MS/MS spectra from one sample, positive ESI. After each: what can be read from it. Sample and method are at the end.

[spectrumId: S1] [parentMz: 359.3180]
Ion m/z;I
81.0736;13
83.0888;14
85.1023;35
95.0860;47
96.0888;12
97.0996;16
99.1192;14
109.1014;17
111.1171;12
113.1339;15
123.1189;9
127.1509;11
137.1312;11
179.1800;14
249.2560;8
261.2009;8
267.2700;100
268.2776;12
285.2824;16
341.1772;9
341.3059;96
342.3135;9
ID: Tentatively the lipid MG 18:0 (C21H42O4, [M+H]+). This scan alone may not settle the call. Estimated probability 0.70. RT 7.7 min.
Annotated peaks: 85.1023: C6H13+; 95.0860: C7H11+; 97.0996: C7H13+; 109.1014: C8H13+; 111.1171: C8H15+; 113.1339: C8H17+; 137.1312: C10H17+; 179.1800: C13H23+; 249.2560: C18H33+; 267.2700: C18H35O+; 341.3059: C21H41O3+

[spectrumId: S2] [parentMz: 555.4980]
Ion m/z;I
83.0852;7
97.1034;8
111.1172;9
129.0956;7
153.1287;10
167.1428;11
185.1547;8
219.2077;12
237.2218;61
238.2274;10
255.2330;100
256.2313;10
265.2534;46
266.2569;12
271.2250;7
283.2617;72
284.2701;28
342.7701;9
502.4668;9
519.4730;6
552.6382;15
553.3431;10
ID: Tentatively 11-(11-hydroxyhexadecanoyloxy)octadecanoic acid, CCCCCCCC(CCCCCCCCCC(=O)O)OC(=O)CCCCCCCCCC(O)CCCCC or a related isomer (C34H66O5, [M+H]+). Estimated probability 0.52. RT 9.0 min.
Annotated peaks: 83.0852: C6H11+; 111.1172: C8H15+; 153.1287: C10H17O+; 167.1428: C11H19O+; 185.1547: C11H21O2+; 237.2218: C16H29O+; 255.2330: C16H31O2+; 265.2534: C18H33O+; 271.2250: C16H31O3+; 283.2617: C18H35O2+; 519.4730: C34H63O3+

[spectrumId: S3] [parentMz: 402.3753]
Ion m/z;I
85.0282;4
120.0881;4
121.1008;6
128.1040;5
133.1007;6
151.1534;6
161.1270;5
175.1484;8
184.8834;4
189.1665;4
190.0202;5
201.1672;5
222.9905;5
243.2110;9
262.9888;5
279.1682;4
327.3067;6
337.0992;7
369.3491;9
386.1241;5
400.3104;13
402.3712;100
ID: Best ion formula, uncertain: C27H48NO+. This scan alone may not settle the call. RT 9.3 min.

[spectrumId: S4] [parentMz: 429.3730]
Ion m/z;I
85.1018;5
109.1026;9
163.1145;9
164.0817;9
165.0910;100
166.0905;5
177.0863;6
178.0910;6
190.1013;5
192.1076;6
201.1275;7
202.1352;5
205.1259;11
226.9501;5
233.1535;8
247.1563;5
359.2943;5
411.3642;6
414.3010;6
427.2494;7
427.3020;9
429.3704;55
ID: Best ion formula, uncertain: C29H49O2+. Estimated probability 0.78. RT 9.5 min.
Annotated peaks: 85.1018: C6H13+; 109.1026: C8H13+; 165.0910: C10H13O2+; 201.1275: C14H17O+; 233.1535: C15H21O2+; 359.2943: C24H39O2+; 411.3642: C29H47O+; 429.3704: C29H49O2+ precursor

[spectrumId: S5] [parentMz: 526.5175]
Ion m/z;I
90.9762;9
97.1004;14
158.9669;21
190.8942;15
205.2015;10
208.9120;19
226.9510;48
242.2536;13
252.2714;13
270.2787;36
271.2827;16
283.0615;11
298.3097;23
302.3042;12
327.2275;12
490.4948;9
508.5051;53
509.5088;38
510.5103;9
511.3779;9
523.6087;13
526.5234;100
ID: Best ion formula, uncertain: C33H68NO3+. RT 9.6 min.

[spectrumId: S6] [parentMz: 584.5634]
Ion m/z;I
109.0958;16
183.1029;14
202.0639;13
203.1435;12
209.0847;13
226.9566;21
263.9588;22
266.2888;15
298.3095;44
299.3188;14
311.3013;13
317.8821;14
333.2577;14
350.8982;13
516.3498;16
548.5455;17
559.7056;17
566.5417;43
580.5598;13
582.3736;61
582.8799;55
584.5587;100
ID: Best ion formula, uncertain: C36H74NO4+. This scan alone may not settle the call. Some main peaks are unassigned, so the spectrum may be mixed. RT 9.8 min.

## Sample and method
Organism: Homo sapiens
MS platform: impact
Preparation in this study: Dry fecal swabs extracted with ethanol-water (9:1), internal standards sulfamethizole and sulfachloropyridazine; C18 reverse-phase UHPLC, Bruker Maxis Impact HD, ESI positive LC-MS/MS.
Extract: ethanol-water (9:1)
Time: day 6
Method: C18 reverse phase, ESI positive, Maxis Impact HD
Clinical group: healthy
Material: feces
Data set: Malawi Legume Study
Accession: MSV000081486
